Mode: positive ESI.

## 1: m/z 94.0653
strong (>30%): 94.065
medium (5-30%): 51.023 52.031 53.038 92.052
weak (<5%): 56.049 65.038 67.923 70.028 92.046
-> Ion formula C6H8N+; adduct and structure open. This scan alone may not settle the call. Confidence 0.98. Observed at 835 s.
Peak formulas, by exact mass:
- 51.023 = C4H3+ loss of C2H5N
- 53.038 = C4H5+ loss of C2H3N
- 56.049 = C3H6N+ loss of C3H2
- 65.038 = C5H5+ loss of CH3N
- 94.065 = C6H8N+ (precursor)

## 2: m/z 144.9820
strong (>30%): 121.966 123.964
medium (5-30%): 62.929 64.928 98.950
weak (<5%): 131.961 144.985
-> Reads as inorganic or metal-containing ion. Confidence 0.80. Observed at 825 s.

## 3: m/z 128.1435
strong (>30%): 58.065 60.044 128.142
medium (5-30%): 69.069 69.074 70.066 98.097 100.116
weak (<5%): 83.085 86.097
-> Ion formula C8H18N+; adduct and structure open. This scan alone may not settle the call. Observed at 821 s.

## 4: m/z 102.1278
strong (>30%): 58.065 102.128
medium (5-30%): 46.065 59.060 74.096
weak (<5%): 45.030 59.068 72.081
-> Likely Triethylamine, CCN(CC)CC (C6H15N, [M+H]+). Confidence 0.82. Observed at 823 s.
Peak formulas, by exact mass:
- 46.065 = C2H8N+ loss of C4H8
- 58.065 = C3H8N+ loss of C3H8
- 72.081 = C4H10N+ loss of C2H6
- 74.096 = C4H12N+ loss of C2H4
- 102.128 = C6H16N+ (precursor)
Possible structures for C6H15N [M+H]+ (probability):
- 82% Triethylamine, CCN(CC)CC
- 18% not listed

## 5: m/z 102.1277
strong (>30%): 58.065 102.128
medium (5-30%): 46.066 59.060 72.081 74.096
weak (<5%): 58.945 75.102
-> Likely Triethylamine, CCN(CC)CC (C6H15N, [M+H]+). Confidence 0.82. Observed at 821 s.
Peak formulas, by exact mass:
- 46.066 = C2H8N+ loss of C4H8
- 58.065 = C3H8N+ loss of C3H8
- 72.081 = C4H10N+ loss of C2H6
- 74.096 = C4H12N+ loss of C2H4
- 102.128 = C6H16N+ (precursor)
Possible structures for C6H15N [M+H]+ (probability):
- 82% Triethylamine, CCN(CC)CC
- 18% not listed

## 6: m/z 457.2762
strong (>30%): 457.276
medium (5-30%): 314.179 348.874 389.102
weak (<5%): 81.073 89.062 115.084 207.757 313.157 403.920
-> Best ion formula, uncertain: C22H42NaO8+. This scan alone may not settle the call. Observed at 835 s.

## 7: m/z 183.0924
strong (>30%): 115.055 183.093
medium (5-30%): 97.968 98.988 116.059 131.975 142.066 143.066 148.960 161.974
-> Best ion formula, uncertain: C12H11N2+. This scan alone may not settle the call. Observed at 821 s.

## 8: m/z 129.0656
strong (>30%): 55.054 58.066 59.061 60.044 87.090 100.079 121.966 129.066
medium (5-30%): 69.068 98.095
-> Ion formula C5H9N2O2+; adduct and structure open. This scan alone may not settle the call. Observed at 827 s.

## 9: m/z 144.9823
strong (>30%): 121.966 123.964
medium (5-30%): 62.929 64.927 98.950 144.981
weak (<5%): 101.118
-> Reads as inorganic or metal-containing ion. Confidence 0.80. Observed at 827 s.

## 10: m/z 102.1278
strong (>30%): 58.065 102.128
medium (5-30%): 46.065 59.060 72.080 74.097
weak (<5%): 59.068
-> Likely Triethylamine, CCN(CC)CC (C6H15N, [M+H]+). Class: Organonitrogen compounds. Confidence 0.82. Observed at 828 s.
Peak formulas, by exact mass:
- 46.065 = C2H8N+ loss of C4H8
- 58.065 = C3H8N+ loss of C3H8
- 72.080 = C4H10N+ loss of C2H6
- 74.097 = C4H12N+ loss of C2H4
- 102.128 = C6H16N+ (precursor)
Possible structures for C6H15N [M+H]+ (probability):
- 82% Triethylamine, CCN(CC)CC
- 18% not listed

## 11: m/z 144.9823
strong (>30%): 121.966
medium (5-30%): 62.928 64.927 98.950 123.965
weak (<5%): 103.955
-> Reads as inorganic or metal-containing ion. Confidence 0.80. Observed at 826 s.

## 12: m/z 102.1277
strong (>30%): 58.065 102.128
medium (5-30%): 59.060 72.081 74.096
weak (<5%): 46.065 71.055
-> Likely Triethylamine, CCN(CC)CC (C6H15N, [M+H]+). Confidence 0.82. Observed at 831 s.
Peak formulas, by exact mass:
- 46.065 = C2H8N+ loss of C4H8
- 58.065 = C3H8N+ loss of C3H8
- 72.081 = C4H10N+ loss of C2H6
- 74.096 = C4H12N+ loss of C2H4
- 102.128 = C6H16N+ (precursor)
Possible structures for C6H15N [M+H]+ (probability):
- 82% Triethylamine, CCN(CC)CC
- 18% not listed

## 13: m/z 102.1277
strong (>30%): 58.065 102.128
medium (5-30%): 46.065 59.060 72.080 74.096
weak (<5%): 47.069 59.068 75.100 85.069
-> Likely Triethylamine, CCN(CC)CC (C6H15N, [M+H]+). Class: Organonitrogen compounds. Confidence 0.82. Observed at 832 s.
Peak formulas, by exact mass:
- 46.065 = C2H8N+ loss of C4H8
- 58.065 = C3H8N+ loss of C3H8
- 72.080 = C4H10N+ loss of C2H6
- 74.096 = C4H12N+ loss of C2H4
- 102.128 = C6H16N+ (precursor)
Possible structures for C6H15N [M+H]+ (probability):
- 82% Triethylamine, CCN(CC)CC
- 18% not listed

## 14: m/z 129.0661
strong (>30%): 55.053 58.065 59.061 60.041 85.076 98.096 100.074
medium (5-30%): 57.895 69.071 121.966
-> Likely formula C5H8N2O2 ([M+H]+, ion C5H9N2O2+). Confidence 0.74. Observed at 826 s.
Peak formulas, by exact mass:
- 55.053 = C4H7+ loss of CH2N2O2
- 58.065 = C3H8N+ loss of C2HNO2
- 59.061 = C2H7N2+ loss of C3H2O2
- 85.076 = C4H9N2+ loss of CO2

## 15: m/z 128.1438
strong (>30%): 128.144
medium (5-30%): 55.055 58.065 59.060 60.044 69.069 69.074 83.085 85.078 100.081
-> Ion formula C8H18N+; adduct and structure open. This scan alone may not settle the call. Observed at 833 s.

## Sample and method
Organism or sample type: Dictyotales
MS platform: UHPLC-ESI-MS qTof
Study design: Metabolomic profiles of a worldwide collection of brown algae of the order Dictyotales were acquired to link chemistry to phylogeny and environment. Runs are individual algal specimens plus methanol blanks.
Preparation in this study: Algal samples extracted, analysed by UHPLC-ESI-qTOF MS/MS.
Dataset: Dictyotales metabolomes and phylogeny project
